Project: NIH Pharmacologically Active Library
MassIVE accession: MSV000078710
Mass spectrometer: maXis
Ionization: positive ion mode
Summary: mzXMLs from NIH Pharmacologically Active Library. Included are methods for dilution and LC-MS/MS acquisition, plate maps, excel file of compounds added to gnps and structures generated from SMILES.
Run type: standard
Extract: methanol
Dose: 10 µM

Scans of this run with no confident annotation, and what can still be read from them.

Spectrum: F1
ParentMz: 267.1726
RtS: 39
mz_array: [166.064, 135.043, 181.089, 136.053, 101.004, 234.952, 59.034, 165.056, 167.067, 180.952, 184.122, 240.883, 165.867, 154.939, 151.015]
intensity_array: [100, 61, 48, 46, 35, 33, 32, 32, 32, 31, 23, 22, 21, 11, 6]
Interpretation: Peaks explained: 165.056 C9H9O3+, 135.043 C8H7O2+. Likely Trimetazidine, COc1ccc(CN2CCNCC2)c(OC)c1OC (C14H22N2O3, [M+H]+).
Chance of each structure for C14H22N2O3 [M+H]+: Trimetazidine, COc1ccc(CN2CCNCC2)c(OC)c1OC (79%); none of these (21%)

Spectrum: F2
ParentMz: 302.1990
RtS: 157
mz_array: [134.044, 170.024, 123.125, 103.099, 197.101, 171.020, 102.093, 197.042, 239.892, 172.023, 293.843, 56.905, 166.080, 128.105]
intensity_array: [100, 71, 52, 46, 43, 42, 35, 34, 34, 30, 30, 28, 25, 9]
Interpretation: Tentative composition C15H28NO5+. A better scan would help confirm this. Much of the strong signal is not assigned to this ion.

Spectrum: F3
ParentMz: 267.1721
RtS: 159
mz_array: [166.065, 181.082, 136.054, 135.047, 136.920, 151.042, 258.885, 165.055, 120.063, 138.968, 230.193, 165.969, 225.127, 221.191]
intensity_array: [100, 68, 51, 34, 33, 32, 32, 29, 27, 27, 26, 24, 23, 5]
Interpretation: Fragment formulas: 165.055 C9H9O3+, 120.063 C4H10NO3+. Ion formula C14H23N2O3+; adduct and structure open. Much of the strong signal is not assigned to this ion.

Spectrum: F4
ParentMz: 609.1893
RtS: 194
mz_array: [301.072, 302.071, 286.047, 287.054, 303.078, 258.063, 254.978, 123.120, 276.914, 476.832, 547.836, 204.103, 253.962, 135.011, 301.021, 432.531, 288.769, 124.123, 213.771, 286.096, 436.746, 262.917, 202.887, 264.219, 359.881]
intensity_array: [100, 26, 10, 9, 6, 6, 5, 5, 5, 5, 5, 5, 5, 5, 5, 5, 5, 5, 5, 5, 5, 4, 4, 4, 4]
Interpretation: Fragments: 301.021 C11H9O10+, 287.054 C15H11O6+. Tentative composition C28H33O15+.

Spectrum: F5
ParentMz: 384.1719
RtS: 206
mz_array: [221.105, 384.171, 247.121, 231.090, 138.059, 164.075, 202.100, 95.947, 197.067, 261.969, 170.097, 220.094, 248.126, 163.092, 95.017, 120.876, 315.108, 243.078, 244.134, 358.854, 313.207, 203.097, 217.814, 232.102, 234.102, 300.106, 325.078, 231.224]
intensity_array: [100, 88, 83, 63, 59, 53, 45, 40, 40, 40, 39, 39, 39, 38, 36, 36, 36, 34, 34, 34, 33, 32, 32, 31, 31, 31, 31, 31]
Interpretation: [M+H]+ of C21H25N3O2S; probably Quetiapine, OCCOCCN1CCN(C2=Nc3ccccc3Sc3ccccc32)CC1 or a near isomer. A better scan would help confirm this.
Chance of each structure for C21H25N3O2S [M+H]+: Quetiapine, OCCOCCN1CCN(C2=Nc3ccccc3Sc3ccccc32)CC1 (26%); COCC(CO)N1CCN(C2=Nc3ccccc3Sc3ccccc32)CC1 (5%); none of these (69%)

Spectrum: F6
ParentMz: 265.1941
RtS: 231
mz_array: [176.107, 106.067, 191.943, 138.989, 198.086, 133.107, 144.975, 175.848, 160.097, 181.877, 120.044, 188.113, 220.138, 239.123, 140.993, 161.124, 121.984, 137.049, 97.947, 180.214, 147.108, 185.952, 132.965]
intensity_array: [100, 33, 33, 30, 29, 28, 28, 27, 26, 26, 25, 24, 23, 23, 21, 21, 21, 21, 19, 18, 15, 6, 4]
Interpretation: Tentative composition C15H25N2O2+. A better scan would help confirm this. Much of the strong signal is not assigned to this ion.

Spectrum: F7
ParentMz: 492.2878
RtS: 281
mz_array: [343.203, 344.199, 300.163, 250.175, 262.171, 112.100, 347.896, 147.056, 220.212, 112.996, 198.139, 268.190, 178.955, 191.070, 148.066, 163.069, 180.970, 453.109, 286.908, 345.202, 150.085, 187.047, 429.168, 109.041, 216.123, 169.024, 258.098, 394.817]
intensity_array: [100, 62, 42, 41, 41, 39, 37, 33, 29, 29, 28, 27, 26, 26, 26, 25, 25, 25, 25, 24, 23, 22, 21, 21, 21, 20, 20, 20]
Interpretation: Likely Lidoflazine, Cc1cccc(C)c1NC(=O)CN1CCN(CCCC(c2ccc(F)cc2)c2ccc(F)cc2)CC1 (C30H35F2N3O, [M+H]+). A better scan would help confirm this.
Chance of each structure for C30H35F2N3O [M+H]+: Lidoflazine, Cc1cccc(C)c1NC(=O)CN1CCN(CCCC(c2ccc(F)cc2)c2ccc(F)cc2)CC1 (88%); none of these (12%)

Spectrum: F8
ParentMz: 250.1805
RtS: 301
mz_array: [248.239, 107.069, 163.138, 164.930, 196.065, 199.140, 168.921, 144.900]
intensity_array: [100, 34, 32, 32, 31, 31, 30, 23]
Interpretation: Tentative composition C15H24NO2+. Much of the strong signal is not assigned to this ion.

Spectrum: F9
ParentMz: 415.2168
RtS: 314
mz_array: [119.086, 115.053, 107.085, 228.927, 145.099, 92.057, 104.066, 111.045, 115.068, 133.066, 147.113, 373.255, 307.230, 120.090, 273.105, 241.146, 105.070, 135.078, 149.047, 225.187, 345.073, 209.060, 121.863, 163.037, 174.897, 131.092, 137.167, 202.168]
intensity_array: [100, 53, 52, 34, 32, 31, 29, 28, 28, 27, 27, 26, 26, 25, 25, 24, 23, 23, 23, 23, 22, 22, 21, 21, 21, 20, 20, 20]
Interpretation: Tentative composition C24H31O6+. A better scan would help confirm this.

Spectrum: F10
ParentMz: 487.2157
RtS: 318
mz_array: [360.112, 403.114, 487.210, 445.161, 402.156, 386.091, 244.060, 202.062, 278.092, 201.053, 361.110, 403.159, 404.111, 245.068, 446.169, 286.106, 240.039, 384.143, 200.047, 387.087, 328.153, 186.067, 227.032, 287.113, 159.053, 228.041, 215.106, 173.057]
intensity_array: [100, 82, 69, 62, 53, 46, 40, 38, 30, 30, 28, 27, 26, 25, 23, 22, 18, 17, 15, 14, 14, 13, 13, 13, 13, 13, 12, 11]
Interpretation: Assigned ions: 445.161 C23H21N6O4+, 403.114 C20H15N6O4+. [M+H]+ of C26H26N6O4; probably CCCn1c(=O)c2nc(-c3ccc(OCC(=O)Nc4ccc(C#N)cc4)cc3)[nH]c2n(CCC)c1=O or a near isomer.
Chance of each structure for C26H26N6O4 [M+H]+: CCCn1c(=O)c2nc(-c3ccc(OCC(=O)Nc4ccc(C#N)cc4)cc3)[nH]c2n(CCC)c1=O (36%); none of these (64%)

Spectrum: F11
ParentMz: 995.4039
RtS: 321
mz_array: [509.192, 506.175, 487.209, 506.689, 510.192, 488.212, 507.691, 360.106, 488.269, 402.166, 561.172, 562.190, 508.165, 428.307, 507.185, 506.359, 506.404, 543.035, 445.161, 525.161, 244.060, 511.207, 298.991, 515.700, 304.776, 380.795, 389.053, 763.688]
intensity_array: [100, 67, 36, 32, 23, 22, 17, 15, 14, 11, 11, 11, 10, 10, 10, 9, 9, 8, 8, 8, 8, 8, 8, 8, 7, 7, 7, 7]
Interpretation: Tentatively CCCn1c(=O)c2nc(-c3ccc(OCC(=O)Nc4ccc(C#N)cc4)cc3)[nH]c2n(CCC)c1=O or a related isomer (C26H26N6O4, [2M+Na]+). Another ion of the same compound would help confirm this.

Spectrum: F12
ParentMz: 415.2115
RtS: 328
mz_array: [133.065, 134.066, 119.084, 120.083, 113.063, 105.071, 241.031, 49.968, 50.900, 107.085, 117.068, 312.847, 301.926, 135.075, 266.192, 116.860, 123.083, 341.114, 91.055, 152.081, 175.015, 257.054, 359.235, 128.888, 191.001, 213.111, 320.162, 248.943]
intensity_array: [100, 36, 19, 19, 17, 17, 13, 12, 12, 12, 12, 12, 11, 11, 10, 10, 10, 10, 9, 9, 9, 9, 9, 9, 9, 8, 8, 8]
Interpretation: Fragment formulas: 133.065 C9H9O+, 119.084 C9H11+. Tentative composition C24H31O6+.

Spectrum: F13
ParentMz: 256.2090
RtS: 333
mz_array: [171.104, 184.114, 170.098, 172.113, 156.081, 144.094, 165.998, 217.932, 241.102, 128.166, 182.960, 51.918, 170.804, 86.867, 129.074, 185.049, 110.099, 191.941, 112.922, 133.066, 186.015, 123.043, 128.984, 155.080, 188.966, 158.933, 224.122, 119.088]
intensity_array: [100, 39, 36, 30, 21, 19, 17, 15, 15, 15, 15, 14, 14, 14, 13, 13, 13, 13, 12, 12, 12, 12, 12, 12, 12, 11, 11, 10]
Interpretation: Tentative composition C18H26N+. A better scan would help confirm this. Much of the strong signal is not assigned to this ion.

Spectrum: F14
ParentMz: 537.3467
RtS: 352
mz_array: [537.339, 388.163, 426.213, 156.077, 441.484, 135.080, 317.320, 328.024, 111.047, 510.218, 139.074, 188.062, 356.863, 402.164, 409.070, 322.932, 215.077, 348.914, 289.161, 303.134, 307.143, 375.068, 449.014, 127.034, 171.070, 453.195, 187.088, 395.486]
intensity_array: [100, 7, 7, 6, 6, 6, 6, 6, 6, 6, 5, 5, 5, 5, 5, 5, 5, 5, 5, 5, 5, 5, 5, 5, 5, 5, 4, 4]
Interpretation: Tentative composition C28H50NaO8+. A better scan would help confirm this.

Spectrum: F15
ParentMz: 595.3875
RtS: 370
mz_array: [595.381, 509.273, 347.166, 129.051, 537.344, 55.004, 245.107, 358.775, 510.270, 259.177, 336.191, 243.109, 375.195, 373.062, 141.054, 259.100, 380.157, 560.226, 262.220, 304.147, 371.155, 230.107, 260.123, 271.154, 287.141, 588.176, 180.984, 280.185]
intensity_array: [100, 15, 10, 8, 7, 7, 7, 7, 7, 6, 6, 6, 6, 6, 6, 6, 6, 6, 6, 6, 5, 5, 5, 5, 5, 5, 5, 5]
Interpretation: Tentative composition C33H55O9+. A better scan would help confirm this.

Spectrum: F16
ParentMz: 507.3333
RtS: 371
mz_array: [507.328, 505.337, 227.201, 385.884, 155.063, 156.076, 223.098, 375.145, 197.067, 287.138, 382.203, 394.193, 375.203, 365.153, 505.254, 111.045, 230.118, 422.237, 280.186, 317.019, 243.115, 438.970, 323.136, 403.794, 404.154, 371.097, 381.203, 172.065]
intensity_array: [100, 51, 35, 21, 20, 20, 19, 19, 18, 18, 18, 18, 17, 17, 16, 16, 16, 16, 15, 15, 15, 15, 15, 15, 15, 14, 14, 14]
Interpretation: Tentative composition C29H47O7+. A better scan would help confirm this. Much of the strong signal is not assigned to this ion.

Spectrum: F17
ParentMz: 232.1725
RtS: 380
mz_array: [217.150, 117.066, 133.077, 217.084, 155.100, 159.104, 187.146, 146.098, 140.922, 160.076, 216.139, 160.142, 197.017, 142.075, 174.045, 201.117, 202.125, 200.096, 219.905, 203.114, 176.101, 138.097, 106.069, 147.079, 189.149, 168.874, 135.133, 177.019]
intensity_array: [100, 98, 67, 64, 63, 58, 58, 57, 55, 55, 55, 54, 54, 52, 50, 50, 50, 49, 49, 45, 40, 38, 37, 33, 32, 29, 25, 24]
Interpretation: Tentative composition C15H22NO+. A better scan would help confirm this. Much of the strong signal is not assigned to this ion.

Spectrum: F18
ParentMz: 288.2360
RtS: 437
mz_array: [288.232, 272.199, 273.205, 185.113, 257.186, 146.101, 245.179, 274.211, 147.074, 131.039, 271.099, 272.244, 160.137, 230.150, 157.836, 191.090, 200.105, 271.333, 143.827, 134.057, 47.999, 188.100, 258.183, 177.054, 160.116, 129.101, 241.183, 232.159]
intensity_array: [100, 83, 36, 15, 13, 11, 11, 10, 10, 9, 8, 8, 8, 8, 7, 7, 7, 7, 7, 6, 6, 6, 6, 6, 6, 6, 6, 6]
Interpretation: Tentative composition C19H30NO+. A better scan would help confirm this.

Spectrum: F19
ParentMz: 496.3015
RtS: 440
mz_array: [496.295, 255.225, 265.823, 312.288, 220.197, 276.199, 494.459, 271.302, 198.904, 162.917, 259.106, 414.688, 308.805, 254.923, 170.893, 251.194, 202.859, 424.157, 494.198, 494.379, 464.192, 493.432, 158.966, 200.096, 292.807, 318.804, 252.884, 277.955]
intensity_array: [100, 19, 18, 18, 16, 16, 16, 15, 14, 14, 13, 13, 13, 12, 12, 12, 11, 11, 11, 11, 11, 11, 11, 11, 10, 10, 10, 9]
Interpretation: Tentative composition C28H44NNaO3P+. Another ion of the same compound would help confirm this.
